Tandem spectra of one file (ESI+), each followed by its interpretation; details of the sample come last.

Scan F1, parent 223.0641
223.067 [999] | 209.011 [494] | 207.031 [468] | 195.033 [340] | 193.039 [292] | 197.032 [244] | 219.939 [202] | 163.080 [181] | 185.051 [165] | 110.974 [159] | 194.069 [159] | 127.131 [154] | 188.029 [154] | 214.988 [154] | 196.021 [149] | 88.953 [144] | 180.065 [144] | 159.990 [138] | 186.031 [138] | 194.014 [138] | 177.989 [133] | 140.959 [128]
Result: Likely siloxane background ion. A better scan would help confirm this. Observed at 6.6 min.

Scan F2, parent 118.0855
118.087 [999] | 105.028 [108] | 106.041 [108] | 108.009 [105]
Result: Ion formula probably C5H12NO2+. Observed at 6.7 min.

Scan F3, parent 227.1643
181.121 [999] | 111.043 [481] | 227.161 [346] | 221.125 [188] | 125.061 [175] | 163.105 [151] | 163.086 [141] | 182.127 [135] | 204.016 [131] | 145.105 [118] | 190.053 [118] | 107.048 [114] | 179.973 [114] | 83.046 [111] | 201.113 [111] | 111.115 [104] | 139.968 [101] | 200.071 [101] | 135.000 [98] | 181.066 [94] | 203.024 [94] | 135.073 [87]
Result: Likely formula C13H22O3 ([M+H]+, ion C13H23O3+). Observed at 6.9 min.
Structure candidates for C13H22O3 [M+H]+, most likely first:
- ethyl 6-(2-oxocyclopentyl)hexanoate, CCOC(=O)CCCCCC1CCCC1=O, p=0.06
- 2-ethoxy-6-hexyl-2H-pyran-5-one, CCCCCCC1OC(OCC)C=CC1=O, p=0.04
- other, p=0.90
Assigned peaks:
- m/z 227.161 precursor
- m/z 181.121 C11H17O2+ (loss of C2H6O)
- m/z 125.061 C7H9O2+
- m/z 111.043 C6H7O2+
- m/z 107.048 C7H7O+

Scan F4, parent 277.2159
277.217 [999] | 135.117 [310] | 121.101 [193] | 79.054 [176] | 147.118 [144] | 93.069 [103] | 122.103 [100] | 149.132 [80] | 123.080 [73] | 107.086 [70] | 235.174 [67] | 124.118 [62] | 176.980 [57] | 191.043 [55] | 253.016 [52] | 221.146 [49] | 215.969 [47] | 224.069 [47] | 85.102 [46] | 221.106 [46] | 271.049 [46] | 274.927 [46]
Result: The ion is C18H29O2+. Observed at 6.9 min.

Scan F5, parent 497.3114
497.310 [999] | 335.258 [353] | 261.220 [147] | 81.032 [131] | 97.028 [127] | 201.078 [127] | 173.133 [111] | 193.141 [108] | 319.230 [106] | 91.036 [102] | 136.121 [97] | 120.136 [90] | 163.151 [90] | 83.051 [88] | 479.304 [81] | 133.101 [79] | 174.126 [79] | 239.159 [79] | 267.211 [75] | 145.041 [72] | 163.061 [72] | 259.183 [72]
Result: Ion formula probably C27H45O8+. Observed at 6.9 min.

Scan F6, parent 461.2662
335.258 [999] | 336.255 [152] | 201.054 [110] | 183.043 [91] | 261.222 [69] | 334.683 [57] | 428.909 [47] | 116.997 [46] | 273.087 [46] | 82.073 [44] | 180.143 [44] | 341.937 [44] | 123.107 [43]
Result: Ion formula probably C23H42O7P+. Observed at 7.4 min.
Structure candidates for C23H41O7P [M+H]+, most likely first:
- CCC=CCC=CCC=CCCCCCCCC(=O)OCC(O)COP(=O)(O)OCC, p=0.30
- CCCCCC=CCC=CCC=CCCCCC(=O)OCC(O)COP(=O)(O)OCC, p=0.18
- other, p=0.52
Assigned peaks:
- m/z 335.258 C21H35O3+
- m/z 273.087 C12H18O5P+
- m/z 261.222 C18H29O+
- m/z 201.054 C12H9O3+
- m/z 183.043 C12H7O2+

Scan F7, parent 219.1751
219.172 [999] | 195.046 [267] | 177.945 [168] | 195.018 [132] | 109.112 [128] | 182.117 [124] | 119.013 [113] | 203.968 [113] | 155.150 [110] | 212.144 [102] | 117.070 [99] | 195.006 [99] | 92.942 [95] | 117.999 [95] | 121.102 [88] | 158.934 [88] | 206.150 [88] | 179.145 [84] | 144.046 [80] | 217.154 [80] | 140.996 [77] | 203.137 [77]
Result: Ion formula probably C15H23O+. A better scan would help confirm this. Much of the strong signal is not assigned to this ion. Observed at 7.6 min.

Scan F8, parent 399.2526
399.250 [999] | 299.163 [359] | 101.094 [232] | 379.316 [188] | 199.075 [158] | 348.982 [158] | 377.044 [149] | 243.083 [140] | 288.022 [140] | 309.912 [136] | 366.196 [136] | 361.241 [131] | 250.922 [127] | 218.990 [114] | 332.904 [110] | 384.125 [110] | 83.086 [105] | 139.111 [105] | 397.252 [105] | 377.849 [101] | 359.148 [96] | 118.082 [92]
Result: Tentatively Tri(butoxyethyl)phosphate, CCCCOCCOP(=O)(OCCOCCCC)OCCOCCCC (C18H39O7P, [M+H]+). Much of the strong signal is not assigned to this ion. Observed at 7.7 min.

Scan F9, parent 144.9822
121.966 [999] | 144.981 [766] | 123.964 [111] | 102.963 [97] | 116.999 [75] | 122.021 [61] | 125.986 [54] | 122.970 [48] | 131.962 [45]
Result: Likely inorganic or metal-containing ion. Observed at 7.8 min.

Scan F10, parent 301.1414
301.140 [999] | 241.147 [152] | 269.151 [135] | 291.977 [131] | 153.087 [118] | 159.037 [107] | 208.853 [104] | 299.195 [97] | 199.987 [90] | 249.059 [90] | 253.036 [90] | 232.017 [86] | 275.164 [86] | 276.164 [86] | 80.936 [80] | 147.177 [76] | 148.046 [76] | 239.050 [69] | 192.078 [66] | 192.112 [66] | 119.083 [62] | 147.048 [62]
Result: Ion formula probably C16H22NaO4+. A better scan would help confirm this. Observed at 7.9 min.

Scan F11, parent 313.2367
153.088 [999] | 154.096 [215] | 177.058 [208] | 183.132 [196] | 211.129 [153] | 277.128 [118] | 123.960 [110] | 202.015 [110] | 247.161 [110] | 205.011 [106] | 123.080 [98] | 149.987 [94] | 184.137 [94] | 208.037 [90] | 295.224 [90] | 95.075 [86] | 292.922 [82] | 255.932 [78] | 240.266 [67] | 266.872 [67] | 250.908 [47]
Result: Ion formula probably C18H33O4+. A better scan would help confirm this. Much of the strong signal is not assigned to this ion. Observed at 7.9 min.

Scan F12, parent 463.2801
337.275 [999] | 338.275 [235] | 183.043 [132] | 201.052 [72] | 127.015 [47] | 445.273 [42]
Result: Tentatively CCCCCC=CCC=CCCCCCCCC(=O)OCC(O)COP(=O)(O)OCC or a related isomer (C23H43O7P, [M+H]+). Class: Glycerophospholipids. Observed at 8.0 min.
Structure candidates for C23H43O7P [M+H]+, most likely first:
- CCCCCC=CCC=CCCCCCCCC(=O)OCC(O)COP(=O)(O)OCC, p=0.41
- CCCCCC=CCC=CCCCCCCCC(=O)OC(CO)COP(=O)(O)OCC (in silico), p=0.05
- other, p=0.54
Assigned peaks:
- m/z 445.273 C23H42O6P+ (loss of H2O)
- m/z 337.275 C21H37O3+
- m/z 201.052 C5H14O6P+
- m/z 127.015 C2H8O4P+

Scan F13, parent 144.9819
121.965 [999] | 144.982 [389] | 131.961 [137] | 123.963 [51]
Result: Likely inorganic or metal-containing ion. Observed at 8.4 min.

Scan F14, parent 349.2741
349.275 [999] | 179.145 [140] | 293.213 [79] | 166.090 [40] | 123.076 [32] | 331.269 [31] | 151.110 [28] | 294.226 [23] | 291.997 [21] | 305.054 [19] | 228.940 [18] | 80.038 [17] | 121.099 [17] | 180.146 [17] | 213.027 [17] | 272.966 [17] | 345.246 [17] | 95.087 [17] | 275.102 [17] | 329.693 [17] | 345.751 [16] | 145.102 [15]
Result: Ion formula probably C22H37O3+. Observed at 8.4 min.

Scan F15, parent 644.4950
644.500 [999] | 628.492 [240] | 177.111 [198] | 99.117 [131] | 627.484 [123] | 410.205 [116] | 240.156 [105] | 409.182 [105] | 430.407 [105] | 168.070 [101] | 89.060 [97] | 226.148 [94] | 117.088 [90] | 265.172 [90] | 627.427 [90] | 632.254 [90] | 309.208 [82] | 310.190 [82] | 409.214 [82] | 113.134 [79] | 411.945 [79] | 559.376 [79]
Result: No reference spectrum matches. No confident formula. Observed at 8.4 min.

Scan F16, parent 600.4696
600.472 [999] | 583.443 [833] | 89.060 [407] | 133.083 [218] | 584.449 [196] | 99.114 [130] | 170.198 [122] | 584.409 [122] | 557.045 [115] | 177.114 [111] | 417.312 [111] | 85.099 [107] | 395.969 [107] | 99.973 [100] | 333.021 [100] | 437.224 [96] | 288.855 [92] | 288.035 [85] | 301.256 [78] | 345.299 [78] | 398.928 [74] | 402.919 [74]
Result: Tentatively Polidocanol, CCCCCCCCCCCCOCCOCCOCCOCCOCCOCCOCCOCCOCCO or a related isomer (C30H62O10, [M+NH4]+). Observed at 8.4 min.

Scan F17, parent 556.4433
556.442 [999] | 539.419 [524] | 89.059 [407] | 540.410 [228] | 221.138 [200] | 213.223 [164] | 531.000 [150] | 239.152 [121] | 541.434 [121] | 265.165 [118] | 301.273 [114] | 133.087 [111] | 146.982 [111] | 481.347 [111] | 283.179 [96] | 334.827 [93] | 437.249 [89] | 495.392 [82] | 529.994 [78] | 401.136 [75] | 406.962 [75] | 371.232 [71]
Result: Ion formula probably C28H62NO9+. Observed at 8.5 min.

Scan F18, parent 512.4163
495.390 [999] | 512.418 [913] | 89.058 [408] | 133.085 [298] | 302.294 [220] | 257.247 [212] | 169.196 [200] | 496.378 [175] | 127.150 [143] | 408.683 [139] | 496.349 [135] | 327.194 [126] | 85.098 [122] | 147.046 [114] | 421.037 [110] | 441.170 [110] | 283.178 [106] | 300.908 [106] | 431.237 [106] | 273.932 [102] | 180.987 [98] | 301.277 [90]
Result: Ion formula probably C26H58NO8+. Observed at 8.5 min.

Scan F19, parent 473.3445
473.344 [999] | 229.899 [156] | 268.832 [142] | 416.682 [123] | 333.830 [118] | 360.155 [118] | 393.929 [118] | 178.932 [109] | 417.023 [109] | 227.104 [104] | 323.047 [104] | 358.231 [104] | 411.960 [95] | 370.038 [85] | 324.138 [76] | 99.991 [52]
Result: The ion is C24H50NaO7+. This ion alone may not settle the call. Observed at 8.5 min.

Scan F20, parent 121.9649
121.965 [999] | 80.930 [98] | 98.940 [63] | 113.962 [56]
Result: Likely inorganic or metal-containing ion. A better scan would help confirm this. Observed at 8.6 min.

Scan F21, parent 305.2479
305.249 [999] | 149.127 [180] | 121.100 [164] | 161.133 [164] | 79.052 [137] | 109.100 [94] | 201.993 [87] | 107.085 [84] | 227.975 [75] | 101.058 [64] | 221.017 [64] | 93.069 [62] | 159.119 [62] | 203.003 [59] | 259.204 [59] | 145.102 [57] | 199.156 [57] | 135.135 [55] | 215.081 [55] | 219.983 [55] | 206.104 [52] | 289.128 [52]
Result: The ion is C20H33O2+. Observed at 8.8 min.

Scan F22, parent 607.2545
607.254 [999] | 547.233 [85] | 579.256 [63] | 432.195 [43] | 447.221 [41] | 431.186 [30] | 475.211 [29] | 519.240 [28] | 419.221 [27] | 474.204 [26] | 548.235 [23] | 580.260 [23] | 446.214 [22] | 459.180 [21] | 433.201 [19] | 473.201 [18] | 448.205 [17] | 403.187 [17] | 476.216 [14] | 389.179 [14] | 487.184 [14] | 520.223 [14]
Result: Ion formula probably C35H35N4O6+. Observed at 9.0 min.
Assigned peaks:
- m/z 607.254 precursor
- m/z 579.256 C34H35N4O5+ (loss of CO)
- m/z 547.233 C33H31N4O4+ (loss of C2H4O2)
- m/z 520.223 C32H30N3O4+ (loss of C3H5NO2)
- m/z 519.240 C32H31N4O3+ (loss of C3H4O3)
- m/z 487.184 C28H27N2O6+
- m/z 475.211 C30H27N4O2+
- m/z 448.205 C34H26N+
- m/z 432.195 C30H26NO2+
- m/z 389.179 C19H25N4O5+

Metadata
Organism or sample type: Citrus medica
MS platform: maXis 4G
Extract: ethanol
Material: leaf
Strain: Citron
Data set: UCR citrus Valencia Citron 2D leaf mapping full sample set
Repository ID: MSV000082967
